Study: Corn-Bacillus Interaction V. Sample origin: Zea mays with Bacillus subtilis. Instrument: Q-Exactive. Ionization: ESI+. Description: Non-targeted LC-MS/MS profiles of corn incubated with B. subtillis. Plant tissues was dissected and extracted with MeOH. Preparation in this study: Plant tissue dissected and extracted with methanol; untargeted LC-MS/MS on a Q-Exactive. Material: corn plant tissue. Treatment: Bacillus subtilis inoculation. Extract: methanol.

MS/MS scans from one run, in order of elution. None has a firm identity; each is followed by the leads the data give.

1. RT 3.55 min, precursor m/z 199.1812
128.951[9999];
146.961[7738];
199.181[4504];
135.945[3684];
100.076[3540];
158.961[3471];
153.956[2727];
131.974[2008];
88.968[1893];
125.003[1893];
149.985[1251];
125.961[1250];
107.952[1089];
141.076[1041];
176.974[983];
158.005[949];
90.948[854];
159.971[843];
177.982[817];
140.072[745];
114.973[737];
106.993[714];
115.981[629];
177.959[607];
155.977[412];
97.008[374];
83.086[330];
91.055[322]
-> Tentative composition C11H23N2O+. This spectrum alone may not be enough to confirm it. Much of the strong signal is not assigned to this ion.

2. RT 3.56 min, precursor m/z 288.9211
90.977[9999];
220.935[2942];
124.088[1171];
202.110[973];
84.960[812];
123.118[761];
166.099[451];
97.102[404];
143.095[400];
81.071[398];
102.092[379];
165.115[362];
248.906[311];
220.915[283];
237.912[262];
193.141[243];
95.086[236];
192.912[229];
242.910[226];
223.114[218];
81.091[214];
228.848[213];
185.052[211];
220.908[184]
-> Reads as inorganic or metal-containing ion. Estimated probability 0.80.

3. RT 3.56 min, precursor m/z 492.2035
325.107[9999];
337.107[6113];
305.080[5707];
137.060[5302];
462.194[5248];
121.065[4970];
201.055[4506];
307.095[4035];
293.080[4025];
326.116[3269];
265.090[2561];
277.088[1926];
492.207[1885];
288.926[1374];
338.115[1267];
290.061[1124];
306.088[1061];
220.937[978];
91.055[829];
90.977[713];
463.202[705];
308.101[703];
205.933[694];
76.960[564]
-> Tentatively COc1cc(C2Oc3c(OC)cc(C=CC(=O)NCCc4ccc(O)cc4)cc3C2CO)ccc1O (C28H29NO7, [M+H]+). Estimated probability 0.54.
Possible structures for C28H29NO7 [M+H]+ (probability): COc1cc(C2Oc3c(OC)cc(C=CC(=O)NCCc4ccc(O)cc4)cc3C2CO)ccc1O: 54%; other: 46%
Peaks: 91.055 = C7H7+; 121.065 = C8H9O+; 137.060 = C8H9O2+; 201.055 = C12H9O3+; 265.090 = C20H11N+•; 293.080 = C18H13O4+ (C10H17NO3 lost); 305.080 = C19H13O4+ (C9H17NO3 lost); 306.088 = C19H14O4+•; 307.095 = C19H15O4+ (C9H15NO3 lost); 325.107 = C19H17O5+ (C9H13NO2 lost); 326.116 = C19H18O5+•; 337.107 = C20H17O5+ (C8H13NO2 lost); 338.115 = C20H18O5+•; 462.194 = C27H28NO6+ (CH2O lost); 492.207 = C28H30NO7+ (precursor)

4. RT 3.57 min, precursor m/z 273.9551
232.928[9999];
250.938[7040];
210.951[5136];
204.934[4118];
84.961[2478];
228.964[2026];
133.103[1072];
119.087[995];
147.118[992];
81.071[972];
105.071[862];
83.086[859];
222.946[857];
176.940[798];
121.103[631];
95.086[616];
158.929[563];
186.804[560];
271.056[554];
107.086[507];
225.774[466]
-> Reads as inorganic or metal-containing ion. This scan alone may not settle the call. Estimated probability 0.78.

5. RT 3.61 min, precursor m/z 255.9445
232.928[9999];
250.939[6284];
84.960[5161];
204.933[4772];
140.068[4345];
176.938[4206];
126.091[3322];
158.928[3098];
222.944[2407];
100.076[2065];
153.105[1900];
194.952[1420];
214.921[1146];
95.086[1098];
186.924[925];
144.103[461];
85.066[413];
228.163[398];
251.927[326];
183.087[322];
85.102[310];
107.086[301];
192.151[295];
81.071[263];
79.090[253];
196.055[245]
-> Reads as inorganic or metal-containing ion. Estimated probability 0.80.

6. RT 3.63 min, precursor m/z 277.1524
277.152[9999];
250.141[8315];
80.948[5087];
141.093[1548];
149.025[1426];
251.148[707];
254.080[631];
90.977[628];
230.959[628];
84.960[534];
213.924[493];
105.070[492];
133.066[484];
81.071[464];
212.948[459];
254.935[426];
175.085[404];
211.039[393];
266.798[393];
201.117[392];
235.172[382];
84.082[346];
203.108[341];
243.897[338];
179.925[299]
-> Losses from the precursor: HCN to 250.141. By mass alone: 105.070 C8H9+, 81.071 C6H9+.

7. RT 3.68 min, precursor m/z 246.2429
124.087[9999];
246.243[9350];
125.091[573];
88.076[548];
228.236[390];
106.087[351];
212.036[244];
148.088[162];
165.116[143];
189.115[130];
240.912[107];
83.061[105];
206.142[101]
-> Tentative composition C14H32NO2+. This ion alone may not settle the call.

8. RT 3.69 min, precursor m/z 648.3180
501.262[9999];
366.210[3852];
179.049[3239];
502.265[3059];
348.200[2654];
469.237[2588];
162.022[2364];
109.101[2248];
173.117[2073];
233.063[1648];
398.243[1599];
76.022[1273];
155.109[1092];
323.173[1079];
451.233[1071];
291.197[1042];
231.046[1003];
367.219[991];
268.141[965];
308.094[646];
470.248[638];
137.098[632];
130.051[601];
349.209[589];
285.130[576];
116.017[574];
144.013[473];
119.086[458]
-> By mass alone: 130.051 C5H8NO3+, 109.101 C8H13+.

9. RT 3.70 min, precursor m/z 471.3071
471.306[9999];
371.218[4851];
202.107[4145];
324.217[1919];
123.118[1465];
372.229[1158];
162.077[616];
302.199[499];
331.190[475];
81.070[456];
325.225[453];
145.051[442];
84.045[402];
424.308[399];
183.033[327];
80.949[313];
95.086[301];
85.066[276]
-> Tentative composition C24H43N2O7+. Estimated probability 0.78.
Peaks: 81.070 = C6H9+; 84.045 = C4H6NO+; 85.066 = C5H9O+; 95.086 = C7H11+; 202.107 = C9H16NO4+; 324.217 = C18H30NO4+ (C6H13NO3 lost); 371.218 = C18H31N2O6+ (C6H12O lost); 372.229 = C23H32O4+•; 471.306 = C24H43N2O7+ (precursor)

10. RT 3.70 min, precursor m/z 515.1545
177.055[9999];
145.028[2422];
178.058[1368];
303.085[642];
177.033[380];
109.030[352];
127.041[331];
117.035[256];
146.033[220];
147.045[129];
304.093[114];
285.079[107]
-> Ion C26H27O11+, likely [M+H]+ of C26H26O11; structure open. Estimated probability 0.71.
Possible structures for C26H28O12 [M+H-H2O]+ (probability): COc1cc(C=CC(=O)OC2C(O)C(O)C(O)C(OC(=O)C=Cc3ccc(O)c(OC)c3)C2O)ccc1O: 9%; COc1cc(C=CC(=O)OC2C(O)C(O)C(OC(=O)C=Cc3ccc(O)c(OC)c3)C(O)C2O)ccc1O: 6%; other: 85%
Peaks: 145.028 = C9H5O2+; 177.055 = C10H9O3+; 303.085 = C16H15O6+

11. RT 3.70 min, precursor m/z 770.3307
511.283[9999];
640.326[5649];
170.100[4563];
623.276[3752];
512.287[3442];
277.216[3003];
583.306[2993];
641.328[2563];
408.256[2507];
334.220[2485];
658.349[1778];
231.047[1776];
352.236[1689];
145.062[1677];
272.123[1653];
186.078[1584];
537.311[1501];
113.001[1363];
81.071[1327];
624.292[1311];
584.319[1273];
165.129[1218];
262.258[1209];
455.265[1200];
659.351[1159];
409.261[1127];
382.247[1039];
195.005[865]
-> By mass alone: 81.071 C6H9+.

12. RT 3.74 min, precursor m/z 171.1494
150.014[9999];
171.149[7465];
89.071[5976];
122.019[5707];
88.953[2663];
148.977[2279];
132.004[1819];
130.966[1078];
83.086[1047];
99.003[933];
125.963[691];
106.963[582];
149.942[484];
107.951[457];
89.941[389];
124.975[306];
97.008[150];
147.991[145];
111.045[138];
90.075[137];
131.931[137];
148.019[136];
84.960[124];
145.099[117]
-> Tentative composition C9H19N2O+. This spectrum alone may not be enough to confirm it. Much of the strong signal is not assigned to this ion.

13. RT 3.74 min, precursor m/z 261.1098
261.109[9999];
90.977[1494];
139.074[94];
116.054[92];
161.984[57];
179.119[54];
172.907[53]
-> Tentative composition C13H18NaO4+. This ion alone may not settle the call.

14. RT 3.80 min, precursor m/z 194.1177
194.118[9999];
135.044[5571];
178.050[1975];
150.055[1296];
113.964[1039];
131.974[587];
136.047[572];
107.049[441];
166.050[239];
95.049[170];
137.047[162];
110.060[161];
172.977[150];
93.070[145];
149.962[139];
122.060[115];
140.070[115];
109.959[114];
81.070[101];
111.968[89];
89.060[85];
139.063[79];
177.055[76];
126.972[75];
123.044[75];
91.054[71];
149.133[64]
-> Ion C11H16NO2+, likely [M+H]+ of C11H15NO2; structure open. Estimated probability 0.74.
Peaks: 107.049 = C7H7O+ (C4H9NO lost); 135.044 = C8H7O2+ (C3H9N lost); 150.055 = C8H8NO2+ (C3H8 lost); 194.118 = C11H16NO2+ (precursor)

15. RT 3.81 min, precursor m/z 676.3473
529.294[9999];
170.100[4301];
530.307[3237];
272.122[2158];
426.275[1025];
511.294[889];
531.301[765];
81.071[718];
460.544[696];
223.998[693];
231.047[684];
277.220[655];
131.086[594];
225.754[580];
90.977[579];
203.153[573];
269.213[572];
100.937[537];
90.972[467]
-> Candidate ion formulas, none certain: C27H60NNaO12PS+ 0.77. Under C27H60NNaO12PS+: fragments: 529.294 C24H50O8PS+, 511.294 C24H47O9S+, 277.220 C15H33O2S+, 170.100 C9H16NS+, 131.086 C10H11+, 81.071 C6H9+.
